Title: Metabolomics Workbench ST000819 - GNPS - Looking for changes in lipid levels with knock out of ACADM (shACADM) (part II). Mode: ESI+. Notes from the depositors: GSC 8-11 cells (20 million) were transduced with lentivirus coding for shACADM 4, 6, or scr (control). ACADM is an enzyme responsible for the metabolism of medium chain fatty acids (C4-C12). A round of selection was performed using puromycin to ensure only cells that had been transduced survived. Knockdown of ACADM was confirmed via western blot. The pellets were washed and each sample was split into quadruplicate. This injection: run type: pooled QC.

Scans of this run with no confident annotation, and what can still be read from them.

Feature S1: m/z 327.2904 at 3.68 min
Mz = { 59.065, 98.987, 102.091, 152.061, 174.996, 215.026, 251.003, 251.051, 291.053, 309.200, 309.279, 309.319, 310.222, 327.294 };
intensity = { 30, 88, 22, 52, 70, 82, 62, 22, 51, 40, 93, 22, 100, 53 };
Precursor loses H2O to 309.279. By mass alone: 102.091 C5H12NO+.

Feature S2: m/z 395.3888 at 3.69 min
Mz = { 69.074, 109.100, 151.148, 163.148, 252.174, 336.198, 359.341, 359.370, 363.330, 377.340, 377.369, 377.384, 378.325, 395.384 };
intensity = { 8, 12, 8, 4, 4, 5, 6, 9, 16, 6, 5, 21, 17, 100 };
By mass alone: 163.148 C12H19+, 151.148 C11H19+.

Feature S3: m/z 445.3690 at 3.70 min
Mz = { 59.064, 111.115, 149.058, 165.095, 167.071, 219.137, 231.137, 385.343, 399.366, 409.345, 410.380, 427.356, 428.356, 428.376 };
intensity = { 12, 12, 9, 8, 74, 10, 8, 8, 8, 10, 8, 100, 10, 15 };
Peaks explained: 427.356 C29H47O2+, 409.345 C29H45O+, 231.137 C15H19O2+, 219.137 C14H19O2+. Tentative composition C29H49O3+.

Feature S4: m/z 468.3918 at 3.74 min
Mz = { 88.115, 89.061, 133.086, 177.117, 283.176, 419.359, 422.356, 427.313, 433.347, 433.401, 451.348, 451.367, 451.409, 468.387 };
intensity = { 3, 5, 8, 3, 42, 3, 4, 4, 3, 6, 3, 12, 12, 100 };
Tentative composition C24H54NO7+. This spectrum alone may not be enough to confirm it.

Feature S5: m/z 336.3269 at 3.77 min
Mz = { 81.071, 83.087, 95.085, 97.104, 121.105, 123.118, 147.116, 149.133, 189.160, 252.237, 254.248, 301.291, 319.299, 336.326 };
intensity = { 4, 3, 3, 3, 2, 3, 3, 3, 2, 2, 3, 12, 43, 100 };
Tentative composition C22H42NO+. This scan alone may not settle the call.

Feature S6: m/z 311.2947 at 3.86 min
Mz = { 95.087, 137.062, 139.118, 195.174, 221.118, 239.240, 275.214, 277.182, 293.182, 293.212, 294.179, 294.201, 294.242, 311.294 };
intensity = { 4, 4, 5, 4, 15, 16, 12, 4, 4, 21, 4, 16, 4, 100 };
Tentative composition C20H39O2+.

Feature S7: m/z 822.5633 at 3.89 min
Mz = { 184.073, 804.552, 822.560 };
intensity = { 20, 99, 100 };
Fragments: 804.552 C46H79NO8P+, 184.073 C5H15NO4P+. Probably PC 38:6;O, C46H80NO9P, as [M+H]+.

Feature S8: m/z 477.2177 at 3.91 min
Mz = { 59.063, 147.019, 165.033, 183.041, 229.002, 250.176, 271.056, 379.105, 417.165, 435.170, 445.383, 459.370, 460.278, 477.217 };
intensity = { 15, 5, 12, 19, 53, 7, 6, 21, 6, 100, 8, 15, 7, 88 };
Fragment formulas: 435.170 C19H33O7P2+, 379.105 C15H25O7P2+, 229.002 C5H11O6P2+. Tentative composition C22H39O7P2+.

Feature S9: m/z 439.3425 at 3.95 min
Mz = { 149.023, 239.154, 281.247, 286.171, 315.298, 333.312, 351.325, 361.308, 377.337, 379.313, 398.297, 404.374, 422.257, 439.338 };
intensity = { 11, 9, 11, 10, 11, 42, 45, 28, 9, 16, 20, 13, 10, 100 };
Unknown.

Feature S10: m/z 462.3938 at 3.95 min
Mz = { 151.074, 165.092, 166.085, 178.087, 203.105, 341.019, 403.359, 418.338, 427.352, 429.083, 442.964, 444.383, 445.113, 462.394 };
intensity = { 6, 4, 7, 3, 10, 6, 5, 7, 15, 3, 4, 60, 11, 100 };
Candidate ion formulas, none certain: C29H52NO3+ (score 0.89, explains 34%). If right, neutral C29H51NO3, [M+H]+. Under C29H52NO3+: fragments: 444.383 C29H50NO2+, 403.359 C27H47O2+, 178.087 C10H12NO2+. Precursor loses H2O to 444.383.

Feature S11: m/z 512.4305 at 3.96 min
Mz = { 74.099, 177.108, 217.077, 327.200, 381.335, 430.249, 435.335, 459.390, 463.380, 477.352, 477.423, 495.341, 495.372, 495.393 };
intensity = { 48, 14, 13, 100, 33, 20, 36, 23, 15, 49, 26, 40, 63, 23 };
Tentative composition C30H58NO5+. This spectrum alone may not be enough to confirm it.

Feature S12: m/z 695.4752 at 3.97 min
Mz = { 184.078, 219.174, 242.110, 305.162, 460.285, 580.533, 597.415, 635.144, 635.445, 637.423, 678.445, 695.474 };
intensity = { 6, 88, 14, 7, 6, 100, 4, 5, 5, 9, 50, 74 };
Tentative composition C40H63N4O6+.

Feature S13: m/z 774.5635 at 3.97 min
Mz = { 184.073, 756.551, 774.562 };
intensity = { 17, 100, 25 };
Fragment formulas: 756.551 C42H79NO8P+, 184.073 C5H15NO4P+. Probably PC 34:2;O, C42H80NO9P, as [M+H]+.

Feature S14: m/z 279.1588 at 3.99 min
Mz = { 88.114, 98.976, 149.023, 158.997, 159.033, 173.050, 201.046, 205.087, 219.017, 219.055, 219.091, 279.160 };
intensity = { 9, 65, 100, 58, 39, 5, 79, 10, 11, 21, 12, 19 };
Likely calcium adduct ion: CaC10H27N2O4+.

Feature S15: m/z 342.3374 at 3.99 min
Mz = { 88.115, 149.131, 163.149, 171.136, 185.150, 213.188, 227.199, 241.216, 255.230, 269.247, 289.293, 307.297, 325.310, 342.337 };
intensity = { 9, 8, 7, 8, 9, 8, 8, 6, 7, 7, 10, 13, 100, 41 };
Candidate ion formulas, none certain: C21H44NO2+ (score 0.77, explains 38%). If right, neutral C21H43NO2, [M+H]+. Under C21H44NO2+: assigned ions: 325.310 C21H41O2+, 227.199 C14H27O2+. Precursor loses NH3 to 325.310.

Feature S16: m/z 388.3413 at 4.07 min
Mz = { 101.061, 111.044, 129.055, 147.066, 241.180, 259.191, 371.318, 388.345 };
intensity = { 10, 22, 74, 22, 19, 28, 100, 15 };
Peaks explained: 259.191 C14H27O4+, 147.066 C6H11O4+, 129.055 C6H9O3+, 111.044 C6H7O2+. Ion formula C22H46NO4+; adduct and structure open. Class: Fatty Acyls.

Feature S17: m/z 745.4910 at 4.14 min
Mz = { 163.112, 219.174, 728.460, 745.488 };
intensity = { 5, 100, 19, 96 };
Fragment formulas: 728.460 C44H62N3O6+, 219.174 C15H23O+, 163.112 C11H15O+. Tentatively CC(C)(C)c1cc(Cn2c(=O)n(Cc3cc(C(C)(C)C)c(O)c(C(C)(C)C)c3)c(=O)n(Cc3cc(C(C)(C)C)c(O)c(C(C)(C)C)c3)c2=O)ccc1O (C44H61N3O6, [M+NH4]+). Class: Benzene and substituted derivatives.
Chance of each structure for C44H61N3O6 [M+NH4]+: CC(C)(C)c1cc(Cn2c(=O)n(Cc3cc(C(C)(C)C)c(O)c(C(C)(C)C)c3)c(=O)n(Cc3cc(C(C)(C)C)c(O)c(C(C)(C)C)c3)c2=O)ccc1O: 0.67; none of these: 0.33

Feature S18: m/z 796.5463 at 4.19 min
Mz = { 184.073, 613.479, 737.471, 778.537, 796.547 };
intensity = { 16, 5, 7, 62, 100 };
Main product ions: 778.537 C44H77NO8P+, 737.471 C41H70O9P+, 613.479 C32H70O8P+, 184.073 C5H15NO4P+. Tentative composition C44H79NO9P+.

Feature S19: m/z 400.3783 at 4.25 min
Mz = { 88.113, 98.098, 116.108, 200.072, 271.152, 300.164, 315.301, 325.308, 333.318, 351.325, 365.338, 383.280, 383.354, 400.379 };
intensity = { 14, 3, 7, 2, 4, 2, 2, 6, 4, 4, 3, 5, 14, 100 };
Fragments: 383.354 C24H47O3+, 116.108 C6H14NO+. Ion C24H50NO3+, likely [M+H]+ of C24H49NO3; structure open.

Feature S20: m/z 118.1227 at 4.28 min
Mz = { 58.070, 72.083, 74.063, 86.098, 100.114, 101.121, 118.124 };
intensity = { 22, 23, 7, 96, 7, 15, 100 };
Tentative composition C6H16NO+. Another ion of the same compound would help confirm this.

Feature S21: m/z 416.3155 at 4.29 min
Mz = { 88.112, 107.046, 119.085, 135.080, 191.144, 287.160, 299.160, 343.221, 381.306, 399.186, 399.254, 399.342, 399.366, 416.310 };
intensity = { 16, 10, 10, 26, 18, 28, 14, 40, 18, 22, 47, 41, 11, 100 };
By mass alone: 119.085 C9H11+, 88.112 C5H14N+.

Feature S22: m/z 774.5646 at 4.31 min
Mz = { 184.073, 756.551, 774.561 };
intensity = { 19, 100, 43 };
Probably PC 34:2;O, C42H80NO9P, as [M+H]+.

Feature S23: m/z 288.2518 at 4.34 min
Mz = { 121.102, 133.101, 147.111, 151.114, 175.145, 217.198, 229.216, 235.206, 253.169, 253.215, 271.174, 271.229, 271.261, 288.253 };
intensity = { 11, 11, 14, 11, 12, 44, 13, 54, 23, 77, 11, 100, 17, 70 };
Precursor loses H2O + NH3 to 253.215.

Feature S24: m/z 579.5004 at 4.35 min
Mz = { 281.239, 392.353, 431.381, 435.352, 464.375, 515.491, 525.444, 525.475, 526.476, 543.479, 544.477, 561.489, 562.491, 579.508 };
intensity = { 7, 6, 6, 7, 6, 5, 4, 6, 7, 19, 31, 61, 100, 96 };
Precursor loses H2O to 561.489, 2 H2O to 543.479.

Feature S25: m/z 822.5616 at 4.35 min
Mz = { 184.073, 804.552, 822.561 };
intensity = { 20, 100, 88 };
Main product ions: 804.552 C46H79NO8P+, 184.073 C5H15NO4P+. Probably PC 38:6;O, C46H80NO9P, as [M+H]+.

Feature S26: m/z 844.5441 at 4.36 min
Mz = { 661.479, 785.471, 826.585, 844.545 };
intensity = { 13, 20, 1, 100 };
Probably PC 38:6;O, C46H80NO9P, as [M+Na]+.

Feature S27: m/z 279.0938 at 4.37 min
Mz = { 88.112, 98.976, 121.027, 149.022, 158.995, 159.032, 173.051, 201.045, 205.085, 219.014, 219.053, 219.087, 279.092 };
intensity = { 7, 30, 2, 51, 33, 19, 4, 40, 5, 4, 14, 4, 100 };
Ion formula C18H16OP+; adduct and structure open. Some main peaks are unassigned, so the spectrum may be mixed.

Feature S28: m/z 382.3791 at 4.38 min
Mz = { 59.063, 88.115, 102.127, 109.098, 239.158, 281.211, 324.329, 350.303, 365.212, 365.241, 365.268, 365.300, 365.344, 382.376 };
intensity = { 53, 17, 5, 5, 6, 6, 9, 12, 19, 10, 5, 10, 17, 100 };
By mass alone: 102.127 C6H16N+.

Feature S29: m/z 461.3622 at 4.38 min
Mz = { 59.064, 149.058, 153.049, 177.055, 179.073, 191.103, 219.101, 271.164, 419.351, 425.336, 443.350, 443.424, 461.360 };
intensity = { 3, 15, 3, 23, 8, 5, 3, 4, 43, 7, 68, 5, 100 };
Candidate ion formulas, none certain: C29H49O4+ (score 0.94, explains 50%). Under C29H49O4+: peaks explained: 443.350 C29H47O3+, 419.351 C27H47O3+, 177.055 C10H9O3+. Precursor loses C2H2O to 419.351.
